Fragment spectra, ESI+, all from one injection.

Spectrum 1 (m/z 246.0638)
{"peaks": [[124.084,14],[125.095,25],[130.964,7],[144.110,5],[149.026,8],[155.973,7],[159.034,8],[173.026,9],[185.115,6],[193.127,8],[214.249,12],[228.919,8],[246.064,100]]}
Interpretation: Ion formula C13H9N3NaO+; adduct and structure open. Another ion of the same compound would help confirm this. RT 3.5 min.

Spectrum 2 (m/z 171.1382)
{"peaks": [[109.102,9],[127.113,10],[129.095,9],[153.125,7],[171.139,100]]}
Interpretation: Ion C10H19O2+, likely [M+H]+ of C10H18O2; structure open. RT 4.7 min.

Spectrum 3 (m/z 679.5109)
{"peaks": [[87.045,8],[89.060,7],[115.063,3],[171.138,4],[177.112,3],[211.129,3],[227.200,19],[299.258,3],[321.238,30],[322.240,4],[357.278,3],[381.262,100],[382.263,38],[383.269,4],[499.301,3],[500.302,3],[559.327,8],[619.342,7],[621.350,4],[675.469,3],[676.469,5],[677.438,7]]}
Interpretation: Best ion formula, uncertain: C36H67N6O6+. This spectrum alone may not be enough to confirm it. Confidence 0.51. RT 6.7 min.
Annotated peaks: 87.045 C4H7O2+ | 171.138 C10H19O2+ | 227.200 C14H27O2+
Candidates for C18H33N3O3 [2M+H]+, with the chance of each: O=C1CCCCCNC(=O)CCCCCNC(=O)CCCCCN1 28% | none of these 72%

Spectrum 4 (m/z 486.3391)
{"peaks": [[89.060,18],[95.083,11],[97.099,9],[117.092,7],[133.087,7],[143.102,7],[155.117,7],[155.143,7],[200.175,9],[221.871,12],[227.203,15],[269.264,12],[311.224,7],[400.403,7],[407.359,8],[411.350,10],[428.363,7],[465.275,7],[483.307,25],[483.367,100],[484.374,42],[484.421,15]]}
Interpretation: By mass alone: 155.143 C10H19O+, 89.060 C4H9O2+. Often a marker: 89.060 (polyethylene glycol unit); isomers are possible. RT 8.3 min.

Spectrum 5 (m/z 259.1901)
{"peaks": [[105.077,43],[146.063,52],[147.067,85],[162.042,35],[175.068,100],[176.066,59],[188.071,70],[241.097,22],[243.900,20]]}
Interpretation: Best ion formula, uncertain: C14H27O4+. Possibly formed in the source. Much of the strong signal is not assigned to this ion. RT 8.3 min.

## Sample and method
Source: Homo sapiens
Instrument: maXis
Study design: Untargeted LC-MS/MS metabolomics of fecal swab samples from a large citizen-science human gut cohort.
Material: feces
Extract: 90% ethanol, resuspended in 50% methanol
Clinical group: unhealthy (not otherwise specified)
Dataset: AmericanGut3K dataset
